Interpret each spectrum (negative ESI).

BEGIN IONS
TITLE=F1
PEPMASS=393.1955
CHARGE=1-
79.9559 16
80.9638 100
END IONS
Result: Best ion formula, uncertain: C18H33O7S-. A better scan would help confirm this. Elutes at 4.3 min. Collision energy 60.

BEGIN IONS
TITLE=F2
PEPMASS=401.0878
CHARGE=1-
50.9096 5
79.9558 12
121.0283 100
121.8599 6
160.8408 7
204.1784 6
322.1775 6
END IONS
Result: Best ion formula, uncertain: C20H17O9-. A better scan would help confirm this. Elutes at 4.3 min. Collision energy 60.

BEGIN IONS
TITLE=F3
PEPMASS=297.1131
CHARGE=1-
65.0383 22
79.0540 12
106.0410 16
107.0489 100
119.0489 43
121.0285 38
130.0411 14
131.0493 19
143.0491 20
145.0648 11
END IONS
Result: [M-H]- of C18H18O4; best candidate, uncertain: Enterolactone, O=C1OCC(Cc2cccc(O)c2)C1Cc1cccc(O)c1. Elutes at 4.3 min. Collision energy 60.

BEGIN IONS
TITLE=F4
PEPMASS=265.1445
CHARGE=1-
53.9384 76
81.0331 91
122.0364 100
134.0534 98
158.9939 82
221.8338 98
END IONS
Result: Best ion formula, uncertain: C15H21O4-. A better scan would help confirm this. Some main peaks are unassigned, so the spectrum may be mixed. Elutes at 4.3 min. Collision energy 60.

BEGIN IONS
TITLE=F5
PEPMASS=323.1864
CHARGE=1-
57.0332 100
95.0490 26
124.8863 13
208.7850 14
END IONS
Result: Best ion formula, uncertain: C18H27O5-. Elutes at 4.3 min. Collision energy 60.

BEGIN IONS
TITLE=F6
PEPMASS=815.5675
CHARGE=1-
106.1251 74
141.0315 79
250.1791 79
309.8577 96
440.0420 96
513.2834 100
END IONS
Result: Composition C48H79O10-; not identified further. This ion alone may not settle the call. Some main peaks are unassigned, so the spectrum may be mixed. Elutes at 4.3 min. Collision energy 60.

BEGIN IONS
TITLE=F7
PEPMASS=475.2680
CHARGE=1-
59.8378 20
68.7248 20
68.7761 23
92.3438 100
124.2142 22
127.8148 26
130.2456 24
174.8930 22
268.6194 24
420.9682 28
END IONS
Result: Composition C25H40NaO7-; not identified further. This ion alone may not settle the call. Some main peaks are unassigned, so the spectrum may be mixed. Elutes at 4.3 min. Collision energy 60.

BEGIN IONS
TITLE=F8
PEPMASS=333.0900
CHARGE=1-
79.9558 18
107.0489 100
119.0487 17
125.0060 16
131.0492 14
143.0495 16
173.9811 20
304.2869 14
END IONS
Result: Composition C18H18ClO4-; not identified further. This ion alone may not settle the call. Elutes at 4.3 min. Collision energy 60.

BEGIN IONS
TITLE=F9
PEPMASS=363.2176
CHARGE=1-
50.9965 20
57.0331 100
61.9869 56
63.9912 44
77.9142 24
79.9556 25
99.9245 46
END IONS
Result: Best ion formula, uncertain: C21H31O5-. Some main peaks are unassigned, so the spectrum may be mixed. Elutes at 4.4 min. Collision energy 60.

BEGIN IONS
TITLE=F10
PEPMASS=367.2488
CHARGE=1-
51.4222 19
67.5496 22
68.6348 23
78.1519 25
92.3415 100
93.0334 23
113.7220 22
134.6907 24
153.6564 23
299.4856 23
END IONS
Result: Best ion formula, uncertain: C21H35O5-. A better scan would help confirm this. Some main peaks are unassigned, so the spectrum may be mixed. Elutes at 4.4 min. Collision energy 60.

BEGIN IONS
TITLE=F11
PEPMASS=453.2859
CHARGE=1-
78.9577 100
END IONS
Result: Composition C25H41O7-; not identified further. A better scan would help confirm this. Some main peaks are unassigned, so the spectrum may be mixed. Elutes at 4.4 min. Collision energy 60.

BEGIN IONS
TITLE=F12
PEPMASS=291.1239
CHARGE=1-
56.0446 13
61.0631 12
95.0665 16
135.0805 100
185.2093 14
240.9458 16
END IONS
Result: Best ion formula, uncertain: C16H19O5-. Elutes at 4.4 min. Collision energy 60.

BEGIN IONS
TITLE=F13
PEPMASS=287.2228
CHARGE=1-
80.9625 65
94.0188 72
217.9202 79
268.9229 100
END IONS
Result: Best ion formula, uncertain: C16H31O4-. Some main peaks are unassigned, so the spectrum may be mixed. Elutes at 4.4 min. Collision energy 60.

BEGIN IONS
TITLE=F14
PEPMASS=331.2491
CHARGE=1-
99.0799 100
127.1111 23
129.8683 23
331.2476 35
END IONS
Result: Best ion formula, uncertain: C18H35O5-. Some main peaks are unassigned, so the spectrum may be mixed. Elutes at 4.5 min. Collision energy 60.

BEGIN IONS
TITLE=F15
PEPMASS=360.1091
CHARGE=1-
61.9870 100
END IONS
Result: Best ion formula, uncertain: C18H18NO7-. Elutes at 4.5 min. Collision energy 60.

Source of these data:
Source: Rattus norvegicus
Mass spectrometer: Thermo Q Exactive Orbitrap
Treatment: normal saline (control)
Material: feces
Health: healthy control
Sample: chromatography: Reversed phase; ACQUITY UPLC HSS T3 (100 x 2.1mm, 1.8um); duration: 2 weeks
Study: Bashaga Mongolian medicine anti-liver based on ' intestinal flora-tryptophan metabolism-liver axis ' Study on the mechanism of fiber action
